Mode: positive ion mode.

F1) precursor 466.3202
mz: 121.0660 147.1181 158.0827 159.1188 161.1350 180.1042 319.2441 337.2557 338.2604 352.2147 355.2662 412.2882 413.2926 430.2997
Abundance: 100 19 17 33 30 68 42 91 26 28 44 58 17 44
annotation: [C8H9O+] [C11H15+] [C7H12NO3+] - - - [C24H31+] - - [C19H30NO5+] [C24H35O2+] [C26H38NO3+ loss of 3 H2O] - [C26H40NO4+ loss of 2 H2O]
Which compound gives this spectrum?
[M+H]+ of C26H43NO6; best candidate, uncertain: glycohyocholic acid, CC(CCC(=O)NCC(=O)O)C1CCC2C3C(O)C(O)C4CC(O)CCC4(C)C3CCC12C. This scan alone may not settle the call. Estimated probability 0.51. Observed at 4.6 min.
Possible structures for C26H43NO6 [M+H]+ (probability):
glycohyocholic acid, CC(CCC(=O)NCC(=O)O)C1CCC2C3C(O)C(O)C4CC(O)CCC4(C)C3CCC12C, p=0.51
CC(CCC(=O)NCC(=O)O)C1CCC2C3(O)CCC4CC(O)CCC4(C)C3CC(O)C12C, p=0.06
CC(CCC(=O)NCC(=O)O)C1CCC2C3CC(O)C4(O)CC(O)CCC4(C)C3CCC12C, p=0.05
none of these, p=0.38

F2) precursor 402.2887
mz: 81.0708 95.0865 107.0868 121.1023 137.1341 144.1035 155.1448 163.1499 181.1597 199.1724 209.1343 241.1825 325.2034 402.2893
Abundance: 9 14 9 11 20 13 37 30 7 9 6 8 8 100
annotation: [C6H9+] [C7H11+] [C8H11+] [C9H13+] [C10H17+] [C7H14NO2+] [C10H19O+] [C12H19+] [C12H21O+] - [C16H17+] [C14H25O3+] [C18H29O5+ loss of C3H11NO] [C21H40NO6+ precursor]
Identity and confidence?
C21H40NO6+; most likely C21H39NO6 as [M+H]+. No structure assigned. Estimated probability 0.89. Observed at 4.6 min.

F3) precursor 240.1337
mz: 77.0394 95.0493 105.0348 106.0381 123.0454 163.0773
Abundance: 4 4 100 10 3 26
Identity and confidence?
Ion formula probably C13H19O4+. The selected precursor is its M+1 isotope peak. Estimated probability 0.55. Observed at 4.7 min.

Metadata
Sample origin: Homo sapiens
MS platform: maXis
Study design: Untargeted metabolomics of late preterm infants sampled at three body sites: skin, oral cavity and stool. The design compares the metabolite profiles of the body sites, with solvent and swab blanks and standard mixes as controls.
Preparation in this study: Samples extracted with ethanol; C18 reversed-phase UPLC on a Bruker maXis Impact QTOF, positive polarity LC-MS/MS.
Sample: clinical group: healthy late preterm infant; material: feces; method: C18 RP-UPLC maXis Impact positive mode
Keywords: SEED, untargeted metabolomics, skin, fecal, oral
